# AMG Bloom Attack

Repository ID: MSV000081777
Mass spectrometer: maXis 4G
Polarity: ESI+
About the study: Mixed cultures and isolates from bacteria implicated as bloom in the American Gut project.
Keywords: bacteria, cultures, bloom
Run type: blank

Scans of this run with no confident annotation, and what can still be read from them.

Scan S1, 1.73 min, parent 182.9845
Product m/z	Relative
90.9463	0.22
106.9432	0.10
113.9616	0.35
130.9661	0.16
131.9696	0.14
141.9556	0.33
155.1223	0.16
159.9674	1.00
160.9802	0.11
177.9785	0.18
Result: Likely inorganic or metal-containing ion. This scan alone may not settle the call. Confidence 0.78.

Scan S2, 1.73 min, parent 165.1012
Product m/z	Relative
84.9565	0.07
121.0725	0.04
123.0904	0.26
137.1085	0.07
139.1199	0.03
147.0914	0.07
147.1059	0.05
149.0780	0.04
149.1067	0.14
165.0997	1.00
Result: Mass differences fit C2H2O to 123.0904. Formula candidates: C9H13N2O+ (score 0.67, explains 45%). Top candidate: [M+H]+ of C9H12N2O. Under C9H13N2O+: assigned ions: 147.0914 C9H11N2+, 137.1085 C8H13N2+, 123.0904 C7H11N2+.

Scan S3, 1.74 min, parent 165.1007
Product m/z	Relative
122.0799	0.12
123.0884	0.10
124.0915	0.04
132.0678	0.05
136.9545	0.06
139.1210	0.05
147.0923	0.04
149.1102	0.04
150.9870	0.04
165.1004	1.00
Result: Ion formula probably C9H13N2O+. This scan alone may not settle the call.

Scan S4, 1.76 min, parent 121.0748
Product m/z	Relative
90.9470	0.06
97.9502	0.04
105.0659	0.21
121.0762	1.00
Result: Ion formula probably C7H9N2+. Possibly formed in the source.

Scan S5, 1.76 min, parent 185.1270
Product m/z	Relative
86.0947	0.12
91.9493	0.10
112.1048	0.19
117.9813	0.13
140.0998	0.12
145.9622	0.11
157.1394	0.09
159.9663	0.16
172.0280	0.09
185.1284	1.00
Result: The ion is C9H17N2O2+. This scan alone may not settle the call.

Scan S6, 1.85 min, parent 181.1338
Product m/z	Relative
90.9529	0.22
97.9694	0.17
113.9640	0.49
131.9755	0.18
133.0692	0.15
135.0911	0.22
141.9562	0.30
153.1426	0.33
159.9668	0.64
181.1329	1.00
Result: Mass differences fit C2H6O to 135.0911.

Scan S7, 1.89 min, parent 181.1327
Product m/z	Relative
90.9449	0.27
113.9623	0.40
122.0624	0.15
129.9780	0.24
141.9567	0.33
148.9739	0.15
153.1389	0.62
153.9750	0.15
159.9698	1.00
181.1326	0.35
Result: Fragments with one fitting formula: 153.1389 C9H17N2+.

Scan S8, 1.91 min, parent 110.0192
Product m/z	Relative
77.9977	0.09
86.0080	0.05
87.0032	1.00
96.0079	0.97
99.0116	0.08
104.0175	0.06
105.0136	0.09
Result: Probably not a sample metabolite as such: magnesium adduct ion, MgC2H7O2Na+. This scan alone may not settle the call. Confidence 0.80.

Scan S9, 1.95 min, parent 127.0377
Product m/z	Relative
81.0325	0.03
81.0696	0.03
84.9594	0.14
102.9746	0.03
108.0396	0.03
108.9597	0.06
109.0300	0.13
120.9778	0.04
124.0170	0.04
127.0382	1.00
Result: Ion formula probably C6H7O3+.

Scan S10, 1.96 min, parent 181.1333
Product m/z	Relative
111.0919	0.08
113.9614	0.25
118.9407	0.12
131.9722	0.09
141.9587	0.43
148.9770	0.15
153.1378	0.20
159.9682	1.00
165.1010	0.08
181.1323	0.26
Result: Mass differences fit CO to 153.1378. Fragments with one fitting formula: 111.0919 C6H11N2+.

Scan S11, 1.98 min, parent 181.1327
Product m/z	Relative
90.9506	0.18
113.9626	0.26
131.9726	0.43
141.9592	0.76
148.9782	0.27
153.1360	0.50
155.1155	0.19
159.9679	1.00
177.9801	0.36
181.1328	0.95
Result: Mass differences fit CO to 153.1360.

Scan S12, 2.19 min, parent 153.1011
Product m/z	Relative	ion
80.0487	0.03	C5H6N+
95.0639	0.02
107.0583	0.04
109.0731	0.03
121.0736	0.03
122.0830	0.06
123.0901	0.29	C7H11N2+
124.0931	0.05
135.0886	0.21
153.1012	1.00	C8H13N2O+ (precursor)
Result: Likely formula C8H12N2O ([M+H]+, ion C8H13N2O+). This scan alone may not settle the call. Confidence 0.85.

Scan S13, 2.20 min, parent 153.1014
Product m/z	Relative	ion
107.0602	0.04	C6H7N2+
108.0658	0.02
110.0572	0.02
115.9991	0.01
122.0826	0.05
123.0908	0.19	C7H11N2+
135.0540	0.01
135.0899	0.21	C8H11N2+
136.0904	0.02
153.1011	1.00	C8H13N2O+ (precursor)
Result: Likely formula C8H12N2O ([M+H]+, ion C8H13N2O+). This scan alone may not settle the call. Confidence 0.86.

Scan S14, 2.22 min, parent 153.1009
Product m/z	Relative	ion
107.0589	0.02	C6H7N2+
110.0812	0.02
111.0527	0.02
122.0816	0.09
123.0910	0.32	C7H11N2+
124.0911	0.06
135.0900	0.31	C8H11N2+
136.0927	0.05
143.0637	0.03
153.1016	1.00	C8H13N2O+ (precursor)
Result: Likely formula C8H12N2O ([M+H]+, ion C8H13N2O+). This scan alone may not settle the call. Confidence 0.76.

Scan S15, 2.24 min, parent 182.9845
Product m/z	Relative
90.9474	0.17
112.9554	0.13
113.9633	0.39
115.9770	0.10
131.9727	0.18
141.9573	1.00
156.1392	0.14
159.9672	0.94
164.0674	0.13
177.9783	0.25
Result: Likely inorganic or metal-containing ion. This scan alone may not settle the call. Confidence 0.78.
